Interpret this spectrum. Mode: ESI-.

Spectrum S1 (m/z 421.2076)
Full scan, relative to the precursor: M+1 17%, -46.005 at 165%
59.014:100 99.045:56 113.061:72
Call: Ion formula probably C19H33O10-. Estimated probability 0.68. Retention 713 s. Collision energy 30.
Peak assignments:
59.014 C2H3O2-
99.045 C5H7O2-
113.061 C6H9O2-

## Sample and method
Source: Caenorhabditis elegans
Acquired on: Thermo Orbitrap ID-X Tribrid
This injection: method: negative mode lipidomics, C18; material: whole worms (day 1 adults); medium: NGM plates with OP50, 51 mM NaCl; genotype: osm-8(dr170) ptr-23(dr180) double mutant; time: day 1 adult; sample source: C.Elegans tissue
Project: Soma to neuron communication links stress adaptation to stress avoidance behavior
